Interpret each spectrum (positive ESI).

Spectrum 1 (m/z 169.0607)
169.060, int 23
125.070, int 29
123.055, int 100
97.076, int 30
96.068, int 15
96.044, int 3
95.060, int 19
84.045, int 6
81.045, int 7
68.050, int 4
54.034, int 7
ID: Small ions: 97.076 C5H9N2+, 95.060 C5H7N2+, 84.045 C4H6NO+, 81.045 C4H5N2+, 54.034 C3H4N+. No confident formula. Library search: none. Observed at 6.4 min.

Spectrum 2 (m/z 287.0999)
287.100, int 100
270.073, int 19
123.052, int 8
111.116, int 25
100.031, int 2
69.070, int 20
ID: Small ions: 69.070 C5H9+. No confident formula. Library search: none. Observed at 6.4 min.

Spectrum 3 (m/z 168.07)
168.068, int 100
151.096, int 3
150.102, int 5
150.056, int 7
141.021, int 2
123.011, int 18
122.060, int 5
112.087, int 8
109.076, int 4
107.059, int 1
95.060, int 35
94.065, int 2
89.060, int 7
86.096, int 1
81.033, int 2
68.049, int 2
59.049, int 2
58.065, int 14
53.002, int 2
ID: Small ions: 109.076 C6H9N2+, 95.060 C5H7N2+, 94.065 C6H8N+, 89.060 C4H9O2+, 59.049 C3H7O+, 58.065 C3H8N+. Possible markers: 89.060 (polyethylene glycol unit). No confident formula. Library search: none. Observed at 6.4 min.

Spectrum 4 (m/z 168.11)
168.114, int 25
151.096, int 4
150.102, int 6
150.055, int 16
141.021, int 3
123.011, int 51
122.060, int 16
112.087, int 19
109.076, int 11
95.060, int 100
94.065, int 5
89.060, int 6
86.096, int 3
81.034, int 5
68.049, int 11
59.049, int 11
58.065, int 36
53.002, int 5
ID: Small ions: 89.060 C4H9O2+, 59.049 C3H7O+, 58.065 C3H8N+. No confident formula. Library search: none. Observed at 6.4 min.

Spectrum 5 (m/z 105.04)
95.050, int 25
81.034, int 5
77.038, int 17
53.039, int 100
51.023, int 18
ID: No confident formula. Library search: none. Observed at 6.4 min.

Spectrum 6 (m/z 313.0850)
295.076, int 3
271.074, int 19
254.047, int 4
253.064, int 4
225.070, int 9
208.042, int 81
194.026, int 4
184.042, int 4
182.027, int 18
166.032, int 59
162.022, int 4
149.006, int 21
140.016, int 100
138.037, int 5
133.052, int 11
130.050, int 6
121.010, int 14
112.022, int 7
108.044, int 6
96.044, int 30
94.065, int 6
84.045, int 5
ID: Small ions: 130.050 C5H8NO3+, 108.044 C6H6NO+, 96.044 C5H6NO+, 94.065 C6H8N+. No confident formula. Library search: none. Observed at 6.5 min.

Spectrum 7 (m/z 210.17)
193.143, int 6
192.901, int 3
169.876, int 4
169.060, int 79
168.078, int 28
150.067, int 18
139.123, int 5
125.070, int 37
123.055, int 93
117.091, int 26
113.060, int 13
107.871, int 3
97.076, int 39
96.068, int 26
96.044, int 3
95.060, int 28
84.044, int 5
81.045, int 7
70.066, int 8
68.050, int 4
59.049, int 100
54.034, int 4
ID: Small ions: 97.076 C5H9N2+, 95.060 C5H7N2+, 81.045 C4H5N2+. No confident formula. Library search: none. Observed at 6.5 min.

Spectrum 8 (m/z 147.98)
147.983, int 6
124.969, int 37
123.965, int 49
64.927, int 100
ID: Reads as inorganic or metal-containing ion. (p = 0.80). Observed at 6.5 min.

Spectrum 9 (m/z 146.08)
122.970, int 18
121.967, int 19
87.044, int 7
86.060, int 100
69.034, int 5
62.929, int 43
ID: Small ions: 87.044 C4H7O2+, 86.060 C4H8NO+. No confident formula. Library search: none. Observed at 6.5 min.

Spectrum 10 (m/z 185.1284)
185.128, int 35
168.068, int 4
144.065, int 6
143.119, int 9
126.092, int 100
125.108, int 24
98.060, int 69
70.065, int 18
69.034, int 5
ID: Small ions: 126.092 C7H12NO+, 125.108 C7H13N2+, 98.060 C5H8NO+, 70.065 C4H8N+, 69.034 C4H5O+. Possible markers: 70.065 (proline immonium). No confident formula. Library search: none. Observed at 6.5 min.

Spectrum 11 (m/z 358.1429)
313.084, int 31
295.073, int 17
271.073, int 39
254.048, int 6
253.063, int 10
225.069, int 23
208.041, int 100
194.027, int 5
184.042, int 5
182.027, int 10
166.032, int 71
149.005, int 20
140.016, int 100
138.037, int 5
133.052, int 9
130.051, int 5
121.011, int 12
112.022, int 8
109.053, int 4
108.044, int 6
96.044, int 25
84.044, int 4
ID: Small ions: 108.044 C6H6NO+, 96.044 C5H6NO+. No confident formula. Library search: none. Observed at 6.5 min.

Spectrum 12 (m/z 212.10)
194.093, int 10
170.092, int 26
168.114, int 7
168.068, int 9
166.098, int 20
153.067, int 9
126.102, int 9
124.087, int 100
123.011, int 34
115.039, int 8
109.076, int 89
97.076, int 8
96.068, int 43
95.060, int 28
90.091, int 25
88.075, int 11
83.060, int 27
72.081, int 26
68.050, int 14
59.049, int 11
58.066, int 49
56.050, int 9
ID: Small ions: 170.092 C7H12N3O2+, 126.102 C6H12N3+, 115.039 C5H7O3+, 97.076 C5H9N2+, 90.091 C4H12NO+, 88.075 C4H10NO+, 83.060 C4H7N2+, 72.081 C4H10N+, 68.050 C4H6N+, 59.049 C3H7O+, 58.066 C3H8N+, 56.050 C3H6N+. No confident formula. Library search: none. Observed at 6.5 min.

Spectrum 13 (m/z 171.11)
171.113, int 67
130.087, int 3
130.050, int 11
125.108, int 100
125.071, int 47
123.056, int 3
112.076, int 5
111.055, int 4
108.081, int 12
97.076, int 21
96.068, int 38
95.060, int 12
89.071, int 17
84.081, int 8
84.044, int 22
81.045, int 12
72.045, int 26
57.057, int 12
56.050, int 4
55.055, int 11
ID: Small ions: 125.071 C6H9N2O+, 97.076 C5H9N2+, 95.060 C5H7N2+, 89.071 C3H9N2O+. No confident formula. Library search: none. Observed at 6.5 min.

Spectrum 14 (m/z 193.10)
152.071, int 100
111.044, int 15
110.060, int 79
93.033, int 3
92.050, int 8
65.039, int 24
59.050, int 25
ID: Small ions: 65.039 C5H5+, 59.050 C3H7O+. No confident formula. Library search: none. Observed at 6.5 min.

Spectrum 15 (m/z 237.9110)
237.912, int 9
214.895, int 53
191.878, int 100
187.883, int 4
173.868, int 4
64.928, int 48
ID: Reads as inorganic or metal-containing ion. (p = 0.80). Observed at 6.5 min.

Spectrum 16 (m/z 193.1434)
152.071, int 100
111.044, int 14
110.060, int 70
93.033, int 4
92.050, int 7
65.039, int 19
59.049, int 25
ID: Small ions: 92.050 C6H6N+, 59.049 C3H7O+. No confident formula. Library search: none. Observed at 6.5 min.

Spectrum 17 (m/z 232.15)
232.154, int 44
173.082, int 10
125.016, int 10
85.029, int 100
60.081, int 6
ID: Small ions: 60.081 C3H10N+. No confident formula. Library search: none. Observed at 6.5 min.

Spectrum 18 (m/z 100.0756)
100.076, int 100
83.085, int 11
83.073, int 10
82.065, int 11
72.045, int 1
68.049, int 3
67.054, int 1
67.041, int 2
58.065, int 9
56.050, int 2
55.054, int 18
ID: Small ions: 82.065 C5H8N+, 72.045 C3H6NO+, 68.049 C4H6N+, 67.054 C5H7+, 58.065 C3H8N+, 56.050 C3H6N+, 55.054 C4H7+. No confident formula. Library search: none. Observed at 6.6 min.

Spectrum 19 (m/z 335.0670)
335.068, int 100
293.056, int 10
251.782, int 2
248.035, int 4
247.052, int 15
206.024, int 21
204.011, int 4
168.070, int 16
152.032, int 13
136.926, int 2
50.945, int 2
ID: No confident formula. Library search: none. Observed at 6.6 min.

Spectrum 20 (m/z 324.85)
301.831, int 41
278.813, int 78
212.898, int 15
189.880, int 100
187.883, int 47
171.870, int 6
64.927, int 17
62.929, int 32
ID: Reads as inorganic or metal-containing ion. (p = 0.80). Observed at 6.6 min.

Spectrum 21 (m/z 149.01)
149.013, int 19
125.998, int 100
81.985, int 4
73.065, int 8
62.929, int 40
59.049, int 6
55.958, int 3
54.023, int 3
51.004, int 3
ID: No confident formula. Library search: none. Observed at 6.6 min.

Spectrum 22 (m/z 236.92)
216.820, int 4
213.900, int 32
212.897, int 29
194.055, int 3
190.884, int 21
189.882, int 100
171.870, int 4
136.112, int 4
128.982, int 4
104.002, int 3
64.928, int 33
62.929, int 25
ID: Reads as inorganic or metal-containing ion. (p = 0.80). Observed at 6.6 min.

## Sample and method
Sample origin: Homo sapiens
Instrument: Q Exactive
Preparation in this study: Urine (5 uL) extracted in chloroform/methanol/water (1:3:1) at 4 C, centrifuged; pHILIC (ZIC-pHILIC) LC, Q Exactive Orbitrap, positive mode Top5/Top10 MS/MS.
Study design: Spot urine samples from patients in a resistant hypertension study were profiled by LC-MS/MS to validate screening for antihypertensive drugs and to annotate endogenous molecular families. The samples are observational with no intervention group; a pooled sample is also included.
This injection: extract: chloroform/methanol/water (1:3:1); material: urine; smoking: ExSmoker; clinical group: resistant hypertension patients; method: pHILIC, Q Exactive, positive mode MS/MS
Study: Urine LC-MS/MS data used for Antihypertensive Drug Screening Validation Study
